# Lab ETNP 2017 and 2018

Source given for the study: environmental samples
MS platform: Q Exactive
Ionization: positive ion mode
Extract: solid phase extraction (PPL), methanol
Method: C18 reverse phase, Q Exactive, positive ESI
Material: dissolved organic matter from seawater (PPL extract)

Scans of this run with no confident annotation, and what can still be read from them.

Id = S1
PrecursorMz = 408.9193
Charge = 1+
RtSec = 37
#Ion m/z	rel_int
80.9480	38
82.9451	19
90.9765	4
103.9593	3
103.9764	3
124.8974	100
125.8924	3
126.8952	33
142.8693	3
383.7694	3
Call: Likely inorganic or metal-containing ion. (p = 0.80)

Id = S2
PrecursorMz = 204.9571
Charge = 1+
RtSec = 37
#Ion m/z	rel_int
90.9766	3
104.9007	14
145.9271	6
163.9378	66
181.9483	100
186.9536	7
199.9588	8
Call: Likely inorganic or metal-containing ion. (p = 0.80)

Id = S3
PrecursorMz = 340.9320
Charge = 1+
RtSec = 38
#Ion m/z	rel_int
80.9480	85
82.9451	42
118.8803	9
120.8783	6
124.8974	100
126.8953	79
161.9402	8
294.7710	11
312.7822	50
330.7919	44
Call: Likely inorganic or metal-containing ion. (p = 0.80)

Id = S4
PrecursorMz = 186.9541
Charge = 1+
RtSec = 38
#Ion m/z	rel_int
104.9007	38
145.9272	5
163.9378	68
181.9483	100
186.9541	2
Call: Likely inorganic or metal-containing ion. (p = 0.80)

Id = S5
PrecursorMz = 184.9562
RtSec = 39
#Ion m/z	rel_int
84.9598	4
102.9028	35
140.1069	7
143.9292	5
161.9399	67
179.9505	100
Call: Likely inorganic or metal-containing ion. (p = 0.80)

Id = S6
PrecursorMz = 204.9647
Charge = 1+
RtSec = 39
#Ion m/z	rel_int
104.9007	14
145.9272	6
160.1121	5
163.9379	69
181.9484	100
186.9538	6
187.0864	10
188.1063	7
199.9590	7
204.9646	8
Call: Likely inorganic or metal-containing ion. (p = 0.80)

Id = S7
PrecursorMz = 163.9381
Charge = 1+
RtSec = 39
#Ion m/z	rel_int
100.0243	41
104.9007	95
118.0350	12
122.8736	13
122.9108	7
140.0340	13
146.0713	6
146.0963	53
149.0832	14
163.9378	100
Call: Unassigned.

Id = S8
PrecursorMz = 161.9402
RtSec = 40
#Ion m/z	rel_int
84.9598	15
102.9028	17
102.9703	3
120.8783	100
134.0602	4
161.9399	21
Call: Likely inorganic or metal-containing ion. (p = 0.80)

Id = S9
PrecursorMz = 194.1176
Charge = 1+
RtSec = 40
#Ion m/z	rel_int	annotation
96.9950	2
107.0491	2	C7H7O+ (C4H9NO lost)
120.8783	4
130.0169	2
135.0440	29	C8H7O2+ (C3H9N lost)
138.0661	2
161.9401	2
176.1068	11	C11H14NO+ (H2O lost)
179.9504	3
194.1172	100	C11H16NO2+ precursor
Call: Ion C11H16NO2+, likely [M+H]+ of C11H15NO2; structure open. (p = 0.86).
Chance of each structure for C11H15NO2 [M+H]+: 2-phenyl-2-(propylamino)acetic acid, CCCNC(C(=O)O)c1ccccc1 0.13 | other 0.87

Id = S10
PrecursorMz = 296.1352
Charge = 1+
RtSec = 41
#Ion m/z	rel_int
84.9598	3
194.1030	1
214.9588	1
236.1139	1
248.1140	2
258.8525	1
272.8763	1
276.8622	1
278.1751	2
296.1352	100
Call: Ion formula probably C11H22NO8+. A better scan would help confirm this.

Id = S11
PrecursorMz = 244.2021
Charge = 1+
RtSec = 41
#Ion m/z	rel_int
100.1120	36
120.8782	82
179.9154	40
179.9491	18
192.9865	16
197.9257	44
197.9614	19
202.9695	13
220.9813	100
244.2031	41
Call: The ion is C12H26N3O2+. A better scan would help confirm this. Much of the strong signal is not assigned to this ion.

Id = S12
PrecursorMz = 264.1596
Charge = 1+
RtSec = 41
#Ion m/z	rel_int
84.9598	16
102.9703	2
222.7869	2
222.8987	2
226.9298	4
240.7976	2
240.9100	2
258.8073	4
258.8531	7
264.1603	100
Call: The ion is C15H22NO3+. A better scan would help confirm this.

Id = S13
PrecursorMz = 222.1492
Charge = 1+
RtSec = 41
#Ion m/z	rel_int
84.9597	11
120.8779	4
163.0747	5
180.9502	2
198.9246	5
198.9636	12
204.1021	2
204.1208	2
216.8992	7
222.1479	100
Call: Ion formula probably C13H20NO2+. A better scan would help confirm this.

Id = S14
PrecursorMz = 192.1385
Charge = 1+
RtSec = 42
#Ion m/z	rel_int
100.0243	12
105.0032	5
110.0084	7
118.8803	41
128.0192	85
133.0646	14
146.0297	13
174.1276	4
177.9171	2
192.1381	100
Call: The ion is C12H18NO+. Much of the strong signal is not assigned to this ion.

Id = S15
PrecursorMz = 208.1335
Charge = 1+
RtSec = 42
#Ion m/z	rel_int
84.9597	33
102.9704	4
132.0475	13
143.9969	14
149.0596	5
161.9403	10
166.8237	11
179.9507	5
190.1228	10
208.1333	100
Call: Ion formula probably C12H18NO2+. Possibly formed in the source.
